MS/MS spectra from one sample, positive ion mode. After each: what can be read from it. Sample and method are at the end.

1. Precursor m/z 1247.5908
129.0559 31 C6H9O3+
145.0508 24 C6H9O4+
147.0663 86 C6H11O4+
163.0614 32 C6H11O5+
255.0875 11 C12H15O6+
257.1029 9 C12H17O6+
271.2437 10 C20H31+
273.0981 35 C12H17O7+
275.1132 9 C12H19O7+
293.1246 45 C12H21O8+
309.1194 100 C12H21O9+
310.1230 13
325.1143 38 C12H21O10+
471.1731 16 C18H31O14+
Result: [M+H]+ of C56H94O30; a weak lead is C=CC(C)(CCC=C(C)CCC=C(C)CCC=C(C)COC1OC(COC2OC(C)C(O)C(O)C2O)C(OC2OC(C)C(OC3OC(CO)C(O)C(O)C3O)C(O)C2O)C(O)C1O)OC1OC(CO)C(O)C(O)C1OC1OC(CO)C(O)C(O)C1O or something close to it. RT = 294 s.
Possible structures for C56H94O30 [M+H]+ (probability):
- C=CC(C)(CCC=C(C)CCC=C(C)CCC=C(C)COC1OC(COC2OC(C)C(O)C(O)C2O)C(O)C(OC2OC(C)C(O)C(O)C2O)C1OC1OC(CO)C(O)C(O)C1O)OC1OC(CO)C(O)C(O)C1OC1OC(CO)C(O)C(O)C1O: 0.30
- C=CC(C)(CCC=C(C)CCC=C(C)CCC=C(C)COC1OC(COC2OC(C)C(O)C(O)C2O)C(OC2OC(C)C(OC3OC(CO)C(O)C(O)C3O)C(O)C2O)C(O)C1O)OC1OC(CO)C(O)C(O)C1OC1OC(CO)C(O)C(O)C1O: 0.23
- C=CC(C)(CCC=C(C)CCC=C(C)CCC=C(C)COC1OC(COC2OC(C)C(O)C(O)C2O)C(OC2OC(C)C(O)C(O)C2O)C(O)C1O)OC1OC(CO)C(OC2OC(CO)C(O)C(O)C2O)C(O)C1OC1OC(CO)C(O)C(O)C1O: 0.06
- not listed: 0.41

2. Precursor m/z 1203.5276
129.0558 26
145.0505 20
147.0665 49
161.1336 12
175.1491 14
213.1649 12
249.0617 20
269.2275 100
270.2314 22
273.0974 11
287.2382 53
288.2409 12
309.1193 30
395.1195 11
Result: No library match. No confident formula. Low-mass fragments fit 161.1336 C12H17+, 129.0558 C6H9O3+. RT = 271 s

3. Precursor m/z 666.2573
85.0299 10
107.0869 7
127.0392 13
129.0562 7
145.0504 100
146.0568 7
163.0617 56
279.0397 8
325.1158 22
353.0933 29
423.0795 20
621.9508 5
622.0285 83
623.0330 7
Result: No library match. No confident formula. Low-mass fragments fit 129.0562 C6H9O3+, 107.0869 C8H11+, 85.0299 C4H5O2+. RT = 272 s

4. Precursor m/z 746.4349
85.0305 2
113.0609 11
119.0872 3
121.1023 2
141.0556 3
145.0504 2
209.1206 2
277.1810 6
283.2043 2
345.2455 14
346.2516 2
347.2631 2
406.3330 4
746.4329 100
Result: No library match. No confident formula. Low-mass fragments fit 121.1023 C9H13+, 119.0872 C9H11+, 113.0609 C6H9O2+. RT = 281 s

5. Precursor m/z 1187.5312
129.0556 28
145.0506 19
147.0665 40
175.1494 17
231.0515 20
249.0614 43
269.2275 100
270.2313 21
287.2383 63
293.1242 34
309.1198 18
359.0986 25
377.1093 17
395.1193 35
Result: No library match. No confident formula. RT = 282 s

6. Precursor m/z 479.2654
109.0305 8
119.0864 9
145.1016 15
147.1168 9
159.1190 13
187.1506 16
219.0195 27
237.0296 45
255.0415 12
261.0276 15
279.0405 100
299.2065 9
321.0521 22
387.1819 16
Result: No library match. No confident formula. Low-mass fragments fit 145.1016 C11H13+, 119.0864 C9H11+. RT = 259 s

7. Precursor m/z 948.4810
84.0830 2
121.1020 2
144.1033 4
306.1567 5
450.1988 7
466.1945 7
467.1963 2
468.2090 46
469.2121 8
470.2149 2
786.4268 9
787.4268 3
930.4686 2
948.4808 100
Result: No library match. No confident formula. Losses from the precursor: C6H10O5 to 786.4268. Low-mass fragments fit 144.1033 C7H14NO2+. RT = 275 s

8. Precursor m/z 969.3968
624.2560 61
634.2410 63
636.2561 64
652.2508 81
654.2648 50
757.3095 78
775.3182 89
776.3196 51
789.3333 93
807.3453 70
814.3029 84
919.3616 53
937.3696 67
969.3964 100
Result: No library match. No confident formula. Losses from the precursor: CH4O to 937.3696, C6H10O5 to 807.3453, C6H12O6 to 789.3333. RT = 267 s

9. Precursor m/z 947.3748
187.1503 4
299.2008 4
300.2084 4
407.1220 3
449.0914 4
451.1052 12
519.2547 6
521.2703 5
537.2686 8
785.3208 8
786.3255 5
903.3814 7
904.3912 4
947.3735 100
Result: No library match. No confident formula. Losses from the precursor: C6H10O5 to 785.3208. RT = 257 s

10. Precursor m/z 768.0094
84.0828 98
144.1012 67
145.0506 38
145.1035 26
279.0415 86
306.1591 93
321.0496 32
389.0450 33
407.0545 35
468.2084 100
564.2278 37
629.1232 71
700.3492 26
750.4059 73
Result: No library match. No confident formula. RT = 314 s

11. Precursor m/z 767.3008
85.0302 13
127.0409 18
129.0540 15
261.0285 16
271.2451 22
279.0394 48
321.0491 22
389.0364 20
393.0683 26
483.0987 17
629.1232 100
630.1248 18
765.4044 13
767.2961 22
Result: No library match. No confident formula. RT = 296 s

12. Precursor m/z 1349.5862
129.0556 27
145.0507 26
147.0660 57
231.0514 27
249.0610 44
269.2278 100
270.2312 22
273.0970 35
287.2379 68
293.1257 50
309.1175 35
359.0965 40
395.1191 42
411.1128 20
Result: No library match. No confident formula. RT = 280 s

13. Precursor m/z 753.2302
85.0304 18
105.0198 47 C3H5O4+
109.0294 7 C6H5O2+
127.0403 55 C6H7O3+
145.0511 100 C6H9O4+
159.0288 17
163.0603 9 C6H11O5+
189.0422 9
213.0416 19 C9H9O6+
231.0506 69 C9H11O7+
232.0572 10
249.0627 75 C9H13O8+
250.0669 12
411.1142 10 C15H23O13+
Result: Ion C27H45O24+, likely [M+H]+ of C27H44O24; structure open. RT = 304 s

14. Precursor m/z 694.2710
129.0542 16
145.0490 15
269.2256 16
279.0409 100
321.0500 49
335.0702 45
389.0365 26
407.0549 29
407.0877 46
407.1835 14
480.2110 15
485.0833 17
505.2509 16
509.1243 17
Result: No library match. No confident formula. RT = 279 s

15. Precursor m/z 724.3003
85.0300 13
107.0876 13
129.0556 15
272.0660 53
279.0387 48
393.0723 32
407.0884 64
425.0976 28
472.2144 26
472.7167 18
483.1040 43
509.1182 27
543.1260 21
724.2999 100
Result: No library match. No confident formula. Low-mass fragments fit 85.0300 C4H5O2+. RT = 290 s

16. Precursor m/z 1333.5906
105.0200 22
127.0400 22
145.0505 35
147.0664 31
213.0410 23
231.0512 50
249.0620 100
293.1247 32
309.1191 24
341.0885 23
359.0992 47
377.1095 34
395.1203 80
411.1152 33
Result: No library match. No confident formula. Low-mass fragments fit 105.0200 C3H5O4+. RT = 299 s

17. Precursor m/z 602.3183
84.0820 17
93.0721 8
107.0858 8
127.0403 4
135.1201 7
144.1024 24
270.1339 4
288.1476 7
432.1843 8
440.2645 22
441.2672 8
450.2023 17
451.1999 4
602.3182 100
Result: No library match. No confident formula. Losses from the precursor: C6H10O5 to 440.2645. Low-mass fragments fit 127.0403 C6H7O3+, 107.0858 C8H11+, 84.0820 C5H10N+. Often a marker: 84.0820 (lysine or pipecolate immonium); isomers are possible. RT = 261 s

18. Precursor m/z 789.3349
468.2122 20 C19H34NO12+
594.2466 10
606.2442 11
634.2421 36 C33H36N3O10+
635.2442 17
636.2555 7 C33H38N3O10+
666.2673 100 C34H40N3O11+
667.2722 43
668.2762 12
757.3094 27 C40H45N4O11+
758.3121 13
786.4314 25
787.4344 16
789.3377 11 C41H49N4O12+ precursor
Result: Tentative composition C41H49N4O12+. RT = 291 s

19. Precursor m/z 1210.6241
84.0826 2
129.0553 3 C6H9O3+
144.1026 3 C7H14NO2+
147.0665 3 C6H11O4+
306.1554 4 C13H24NO7+
450.1976 7
466.1948 6 C19H32NO12+
468.2093 55 C19H34NO12+
469.2116 10
470.2159 3
614.2671 2
1064.5654 2
1210.6228 100 C57H96NO26+ precursor
Result: Tentative composition C57H96NO26+. RT = 296 s

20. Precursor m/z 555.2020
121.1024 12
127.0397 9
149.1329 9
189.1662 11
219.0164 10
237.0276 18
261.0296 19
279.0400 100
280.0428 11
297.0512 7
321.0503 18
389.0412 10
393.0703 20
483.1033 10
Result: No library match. No confident formula. Low-mass fragments fit 149.1329 C11H17+, 121.1024 C9H13+. RT = 279 s

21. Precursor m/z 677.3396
107.0867 29 C8H11+
119.0855 22 C9H11+
133.1025 35 C10H13+
145.0505 49 C6H9O4+
145.1023 28 C11H13+
147.1184 29 C11H15+
159.1181 38 C12H15+
177.1291 24 C12H17O+
187.1489 60 C14H19+
189.1649 31 C14H21+
203.1807 59 C15H23+
281.1910 25 C20H25O+
299.2011 100 C20H27O2+
317.2126 22 C20H29O3+
Result: Ion C32H53O15+, likely [M+H]+ of C32H52O15; structure open. RT = 266 s

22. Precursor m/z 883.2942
127.0403 70 C6H7O3+
129.0560 48 C6H9O3+
145.0509 89 C6H9O4+
147.0667 68 C6H11O4+
213.0416 48 C9H9O6+
231.0512 80 C9H11O7+
237.0774 40 C12H13O5+
239.0914 36 C12H15O5+
249.0632 100 C9H13O8+
255.0874 43 C12H15O6+
293.1255 68 C12H21O8+
359.0999 56 C15H19O10+
377.1081 36 C15H21O11+
395.1204 55 C15H23O12+
Result: Ion C33H55O27+, likely [M+H]+ of C33H54O27; structure open. RT = 300 s

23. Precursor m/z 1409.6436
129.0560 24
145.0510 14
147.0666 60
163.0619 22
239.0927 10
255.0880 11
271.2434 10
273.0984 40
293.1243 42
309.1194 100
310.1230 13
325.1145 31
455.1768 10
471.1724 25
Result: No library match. No confident formula. Low-mass fragments fit 129.0560 C6H9O3+. RT = 291 s

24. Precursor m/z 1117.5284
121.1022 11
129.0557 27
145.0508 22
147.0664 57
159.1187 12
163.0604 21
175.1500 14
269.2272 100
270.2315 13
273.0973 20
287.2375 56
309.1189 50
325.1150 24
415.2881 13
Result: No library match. No confident formula. Low-mass fragments fit 159.1187 C12H15+, 121.1022 C9H13+. RT = 268 s

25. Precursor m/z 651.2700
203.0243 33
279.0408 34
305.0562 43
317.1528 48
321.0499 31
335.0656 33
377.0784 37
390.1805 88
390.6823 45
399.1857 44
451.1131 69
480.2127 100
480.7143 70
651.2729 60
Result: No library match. No confident formula. RT = 264 s

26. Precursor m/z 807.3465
337.1192 26 C19H17N2O4+
357.1457 20 C19H21N2O5+
490.1989 50 C27H28N3O6+
491.2042 24
522.2256 30 C28H32N3O7+
613.2667 100
614.2698 43
645.2927 27
652.2537 27 C33H38N3O11+
653.2578 28
684.2767 26 C34H42N3O12+
775.3185 61 C40H47N4O12+
776.3233 29
807.3451 29 C41H51N4O13+ precursor
Result: [M+H]+ of C41H50N4O13; a weak lead is C=CC1=C(C)C(Cc2[nH]c(C3c4[nH]c(Cc5[nH]c(C=O)c(C)c5CCOC5OC(CO)C(O)C(O)C5O)c(C)c4C(=O)C3C(=O)OC)c(CCC(=O)O)c2C)NC1=O or something close to it. Class: Tetrapyrroles and derivatives. RT = 284 s.
Possible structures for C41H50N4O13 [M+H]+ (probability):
- C=CC1=C(C)C(Cc2[nH]c(C3c4[nH]c(Cc5[nH]c(C=O)c(C)c5CCOC5OC(CO)C(O)C(O)C5O)c(C)c4C(=O)C3C(=O)OC)c(CCC(=O)O)c2C)NC1=O: 0.62
- not listed: 0.38

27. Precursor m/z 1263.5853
129.0554 29 C6H9O3+
145.0504 11 C6H9O4+
147.0663 58 C6H11O4+
163.0612 15 C6H11O5+
175.1494 11 C13H19+
269.2274 100 C20H29+
270.2307 19
273.0983 25 C12H17O7+
287.2387 65 C20H31O+
288.2416 13
293.1241 37 C12H21O8+
309.1195 58 C12H21O9+
325.1154 15 C12H21O10+
415.2849 18 C26H39O4+
Result: [M+H]+ of C56H94O31; a weak lead is C=CC(C)(CCC=C(CO)CCC=C(C)CCC=C(C)COC1OC(COC2OC(C)C(O)C(O)C2O)C(OC2OC(C)C(OC3OC(CO)C(O)C(O)C3O)C(O)C2O)C(O)C1O)OC1OC(CO)C(OC2OC(CO)C(O)C(O)C2O)C(O)C1O or something close to it. RT = 265 s

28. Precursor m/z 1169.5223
127.0407 43 C6H7O3+
145.0514 41 C6H9O4+
147.0661 65 C6H11O4+
213.0409 37 C9H9O6+
231.0517 54 C9H11O7+
249.0614 100 C9H13O8+
255.0880 35 C12H15O6+
269.2286 98 C20H29+
287.2373 58
293.1222 57 C10H22NaO8+
341.0891 38 C15H17O9+
359.0983 59
377.1093 42
395.1204 56
Result: Tentative composition C51H86NaO28+. Another ion of the same compound would help confirm this. RT = 283 s

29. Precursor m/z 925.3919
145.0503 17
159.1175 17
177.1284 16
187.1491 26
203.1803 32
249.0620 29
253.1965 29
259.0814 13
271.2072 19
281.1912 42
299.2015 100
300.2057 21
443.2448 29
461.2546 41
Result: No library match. No confident formula. Low-mass fragments fit 159.1175 C12H15+. RT = 256 s

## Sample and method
Source given for the study: food metagenome
Mass spectrometer: maXis
Sample metadata: method: C18 RP-UHPLC, positive mode, Bruker maXis Impact; food type: Pepper_sweet_red_raw; setting: food; extract: ethanol; material: bell pepper, orange
Data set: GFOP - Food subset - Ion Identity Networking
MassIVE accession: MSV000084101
